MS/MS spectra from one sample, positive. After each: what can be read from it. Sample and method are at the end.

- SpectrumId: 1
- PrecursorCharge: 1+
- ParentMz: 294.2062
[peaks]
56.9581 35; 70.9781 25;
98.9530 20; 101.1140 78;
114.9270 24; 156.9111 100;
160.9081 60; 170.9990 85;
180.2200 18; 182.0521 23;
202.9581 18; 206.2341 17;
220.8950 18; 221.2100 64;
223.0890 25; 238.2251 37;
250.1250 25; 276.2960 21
Tentative composition C17H28NO3+. Some main peaks are unassigned, so the spectrum may be mixed. Elutes at 185 s.

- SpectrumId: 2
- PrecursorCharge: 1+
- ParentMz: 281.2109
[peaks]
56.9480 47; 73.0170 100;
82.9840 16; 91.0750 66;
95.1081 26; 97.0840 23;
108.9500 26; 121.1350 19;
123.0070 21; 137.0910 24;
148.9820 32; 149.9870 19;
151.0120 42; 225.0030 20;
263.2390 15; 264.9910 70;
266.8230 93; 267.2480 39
Tentative composition C17H29O3+. Some main peaks are unassigned, so the spectrum may be mixed. Elutes at 181 s.

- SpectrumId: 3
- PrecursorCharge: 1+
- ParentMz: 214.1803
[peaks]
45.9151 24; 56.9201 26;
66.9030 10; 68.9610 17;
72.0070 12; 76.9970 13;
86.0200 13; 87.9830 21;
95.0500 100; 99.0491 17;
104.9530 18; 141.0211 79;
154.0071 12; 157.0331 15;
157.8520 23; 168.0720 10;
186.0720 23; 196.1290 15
Tentative composition C12H24NO2+. Elutes at 184 s.

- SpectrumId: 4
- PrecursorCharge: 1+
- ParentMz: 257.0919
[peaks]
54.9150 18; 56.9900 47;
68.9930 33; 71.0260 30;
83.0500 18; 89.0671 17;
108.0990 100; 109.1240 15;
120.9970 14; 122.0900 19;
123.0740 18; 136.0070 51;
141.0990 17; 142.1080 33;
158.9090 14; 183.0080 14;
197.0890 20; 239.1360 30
No confident match or formula. Elutes at 182 s.

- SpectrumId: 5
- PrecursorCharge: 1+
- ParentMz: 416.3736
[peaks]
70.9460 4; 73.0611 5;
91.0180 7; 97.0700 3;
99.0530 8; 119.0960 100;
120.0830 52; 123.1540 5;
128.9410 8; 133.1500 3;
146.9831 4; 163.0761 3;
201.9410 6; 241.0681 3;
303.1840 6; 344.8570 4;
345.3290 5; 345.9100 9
Tentative composition C24H50NO4+. Some main peaks are unassigned, so the spectrum may be mixed. Elutes at 184 s.

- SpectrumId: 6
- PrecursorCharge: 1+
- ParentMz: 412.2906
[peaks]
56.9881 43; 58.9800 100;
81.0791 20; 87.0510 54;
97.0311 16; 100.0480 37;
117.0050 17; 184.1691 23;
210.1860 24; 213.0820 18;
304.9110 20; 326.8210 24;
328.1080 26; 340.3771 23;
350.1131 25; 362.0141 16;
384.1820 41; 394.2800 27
Losses from the precursor: H2O to 394.2800. Elutes at 180 s.

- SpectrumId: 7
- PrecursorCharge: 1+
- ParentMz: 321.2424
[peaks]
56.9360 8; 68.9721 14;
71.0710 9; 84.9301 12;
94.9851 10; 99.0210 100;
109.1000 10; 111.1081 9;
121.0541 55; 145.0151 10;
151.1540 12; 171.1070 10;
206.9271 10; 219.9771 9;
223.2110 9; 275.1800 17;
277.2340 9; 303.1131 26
Tentative composition C20H33O3+. Some main peaks are unassigned, so the spectrum may be mixed. Elutes at 186 s.

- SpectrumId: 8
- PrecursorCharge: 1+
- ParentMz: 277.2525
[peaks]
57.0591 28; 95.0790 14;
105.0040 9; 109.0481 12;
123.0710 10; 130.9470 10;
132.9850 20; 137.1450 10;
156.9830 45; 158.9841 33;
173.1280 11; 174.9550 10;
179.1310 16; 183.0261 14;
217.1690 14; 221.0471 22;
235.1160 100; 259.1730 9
Tentative composition C19H33O+. A better scan would help confirm this. Some main peaks are unassigned, so the spectrum may be mixed. Elutes at 185 s.

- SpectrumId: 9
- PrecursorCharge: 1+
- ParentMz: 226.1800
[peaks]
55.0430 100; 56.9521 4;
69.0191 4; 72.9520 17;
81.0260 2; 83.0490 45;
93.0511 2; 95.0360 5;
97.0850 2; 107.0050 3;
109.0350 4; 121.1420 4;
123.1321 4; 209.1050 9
Tentative composition C13H24NO2+. Another ion of the same compound would help confirm this. Elutes at 181 s.

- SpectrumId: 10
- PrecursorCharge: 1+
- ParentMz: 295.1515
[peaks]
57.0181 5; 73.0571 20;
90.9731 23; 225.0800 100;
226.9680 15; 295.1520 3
Tentative composition C14H24NaO5+. Another ion of the same compound would help confirm this. Some main peaks are unassigned, so the spectrum may be mixed. Elutes at 182 s.

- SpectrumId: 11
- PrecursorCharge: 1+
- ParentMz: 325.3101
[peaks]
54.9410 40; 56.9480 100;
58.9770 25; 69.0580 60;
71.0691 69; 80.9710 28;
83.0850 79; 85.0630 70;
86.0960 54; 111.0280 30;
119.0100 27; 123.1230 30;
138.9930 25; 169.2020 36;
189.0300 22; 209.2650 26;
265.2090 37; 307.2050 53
Unassigned. Elutes at 180 s.

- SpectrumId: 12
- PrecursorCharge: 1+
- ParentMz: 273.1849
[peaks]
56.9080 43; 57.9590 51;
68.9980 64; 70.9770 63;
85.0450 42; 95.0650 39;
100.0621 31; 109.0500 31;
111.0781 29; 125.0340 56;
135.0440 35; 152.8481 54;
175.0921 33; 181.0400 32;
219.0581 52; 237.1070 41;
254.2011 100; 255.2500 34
Tentative composition C18H25O2+. Another ion of the same compound would help confirm this. Some main peaks are unassigned, so the spectrum may be mixed. Elutes at 184 s.

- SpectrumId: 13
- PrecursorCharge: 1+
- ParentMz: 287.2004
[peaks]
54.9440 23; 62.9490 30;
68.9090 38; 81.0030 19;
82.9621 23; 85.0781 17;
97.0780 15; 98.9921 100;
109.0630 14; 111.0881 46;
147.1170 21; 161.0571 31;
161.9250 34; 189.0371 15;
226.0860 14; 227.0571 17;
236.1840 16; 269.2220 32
Tentative composition C19H27O2+. A better scan would help confirm this. Some main peaks are unassigned, so the spectrum may be mixed. Elutes at 180 s.

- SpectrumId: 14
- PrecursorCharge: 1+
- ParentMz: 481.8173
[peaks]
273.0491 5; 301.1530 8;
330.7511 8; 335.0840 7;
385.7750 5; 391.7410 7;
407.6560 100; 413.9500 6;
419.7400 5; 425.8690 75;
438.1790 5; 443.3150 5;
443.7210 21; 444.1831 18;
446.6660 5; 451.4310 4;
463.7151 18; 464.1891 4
Likely inorganic or metal-containing ion. Elutes at 182 s.

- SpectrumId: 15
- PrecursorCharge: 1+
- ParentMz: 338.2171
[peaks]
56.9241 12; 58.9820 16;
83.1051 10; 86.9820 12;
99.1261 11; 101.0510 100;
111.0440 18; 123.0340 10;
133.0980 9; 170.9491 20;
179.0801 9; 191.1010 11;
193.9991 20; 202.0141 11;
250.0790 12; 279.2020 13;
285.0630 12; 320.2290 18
Unknown. Elutes at 183 s.

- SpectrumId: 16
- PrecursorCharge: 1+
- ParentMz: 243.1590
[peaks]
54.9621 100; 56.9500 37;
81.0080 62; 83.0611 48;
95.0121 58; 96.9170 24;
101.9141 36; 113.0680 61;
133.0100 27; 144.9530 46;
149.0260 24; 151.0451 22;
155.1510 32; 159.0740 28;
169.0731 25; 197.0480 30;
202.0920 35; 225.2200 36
No annotation. Elutes at 183 s.

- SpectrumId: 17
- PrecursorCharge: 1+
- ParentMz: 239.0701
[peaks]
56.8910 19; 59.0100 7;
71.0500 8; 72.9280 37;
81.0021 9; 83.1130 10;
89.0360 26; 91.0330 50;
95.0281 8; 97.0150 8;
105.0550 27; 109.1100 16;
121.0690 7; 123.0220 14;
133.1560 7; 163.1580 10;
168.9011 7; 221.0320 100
Tentative composition C15H11O3+. A better scan would help confirm this. Some main peaks are unassigned, so the spectrum may be mixed. Elutes at 182 s.

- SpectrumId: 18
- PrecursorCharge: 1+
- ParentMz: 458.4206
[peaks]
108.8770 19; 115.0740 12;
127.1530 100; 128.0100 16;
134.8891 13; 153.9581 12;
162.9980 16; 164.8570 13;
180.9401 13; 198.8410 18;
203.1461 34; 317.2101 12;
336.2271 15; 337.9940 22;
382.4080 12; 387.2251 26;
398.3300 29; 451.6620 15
Tentative composition C27H56NO4+. Some main peaks are unassigned, so the spectrum may be mixed. Elutes at 184 s.

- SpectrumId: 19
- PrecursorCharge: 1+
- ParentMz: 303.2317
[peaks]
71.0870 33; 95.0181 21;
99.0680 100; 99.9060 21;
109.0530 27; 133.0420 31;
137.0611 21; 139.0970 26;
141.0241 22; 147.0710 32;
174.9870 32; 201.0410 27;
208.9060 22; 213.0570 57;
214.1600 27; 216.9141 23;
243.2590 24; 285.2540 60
Tentative composition C20H31O2+. Some main peaks are unassigned, so the spectrum may be mixed. Elutes at 180 s.

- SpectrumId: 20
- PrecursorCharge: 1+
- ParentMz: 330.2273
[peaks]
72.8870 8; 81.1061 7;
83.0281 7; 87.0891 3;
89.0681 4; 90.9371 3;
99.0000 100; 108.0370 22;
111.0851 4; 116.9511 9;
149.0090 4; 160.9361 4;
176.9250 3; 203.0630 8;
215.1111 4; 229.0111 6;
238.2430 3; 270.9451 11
Tentative composition C17H32NO5+. Some main peaks are unassigned, so the spectrum may be mixed. Elutes at 187 s.

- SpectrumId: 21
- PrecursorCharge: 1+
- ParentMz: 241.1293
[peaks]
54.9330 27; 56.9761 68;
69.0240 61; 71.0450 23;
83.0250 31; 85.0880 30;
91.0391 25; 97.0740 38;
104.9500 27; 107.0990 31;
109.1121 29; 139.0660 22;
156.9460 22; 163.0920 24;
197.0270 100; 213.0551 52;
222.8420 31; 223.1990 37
Not annotated. Elutes at 181 s.

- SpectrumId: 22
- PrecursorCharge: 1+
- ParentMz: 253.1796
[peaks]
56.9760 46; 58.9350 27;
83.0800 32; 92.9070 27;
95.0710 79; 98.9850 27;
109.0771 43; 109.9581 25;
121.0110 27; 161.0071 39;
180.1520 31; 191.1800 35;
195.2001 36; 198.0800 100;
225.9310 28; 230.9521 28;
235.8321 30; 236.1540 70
Tentative composition C15H25O3+. Another ion of the same compound would help confirm this. Some main peaks are unassigned, so the spectrum may be mixed. Elutes at 183 s.

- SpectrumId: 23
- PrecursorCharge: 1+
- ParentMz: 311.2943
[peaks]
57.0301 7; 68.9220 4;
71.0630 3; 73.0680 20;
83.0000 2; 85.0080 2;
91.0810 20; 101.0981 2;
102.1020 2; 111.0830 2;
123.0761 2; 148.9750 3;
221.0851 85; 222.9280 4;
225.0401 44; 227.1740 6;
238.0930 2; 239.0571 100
Tentative composition C20H39O2+. Some main peaks are unassigned, so the spectrum may be mixed. Elutes at 183 s.

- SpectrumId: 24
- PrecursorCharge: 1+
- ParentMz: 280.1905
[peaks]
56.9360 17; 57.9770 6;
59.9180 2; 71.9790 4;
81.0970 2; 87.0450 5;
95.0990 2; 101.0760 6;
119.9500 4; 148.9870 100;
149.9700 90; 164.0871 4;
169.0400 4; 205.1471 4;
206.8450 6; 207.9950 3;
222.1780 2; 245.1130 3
Tentative composition C16H26NO3+. Some main peaks are unassigned, so the spectrum may be mixed. Elutes at 183 s.

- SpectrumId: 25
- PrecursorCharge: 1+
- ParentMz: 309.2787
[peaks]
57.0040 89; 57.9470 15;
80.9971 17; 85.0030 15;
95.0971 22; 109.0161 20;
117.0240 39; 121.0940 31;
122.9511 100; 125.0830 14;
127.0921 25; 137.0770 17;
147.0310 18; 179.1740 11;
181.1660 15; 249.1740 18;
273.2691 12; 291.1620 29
Tentative composition C20H37O2+. Some main peaks are unassigned, so the spectrum may be mixed. Elutes at 187 s.

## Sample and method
Sample origin: Homo sapiens
MS platform: Orbitrap Eclipse
Study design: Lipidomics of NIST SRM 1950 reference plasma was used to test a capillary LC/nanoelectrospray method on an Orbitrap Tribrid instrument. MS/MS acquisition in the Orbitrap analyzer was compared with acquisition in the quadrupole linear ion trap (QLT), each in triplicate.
Sample: material: plasma (NIST SRM 1950 reference material); method: MS/MS in quadrupole linear ion trap
Title: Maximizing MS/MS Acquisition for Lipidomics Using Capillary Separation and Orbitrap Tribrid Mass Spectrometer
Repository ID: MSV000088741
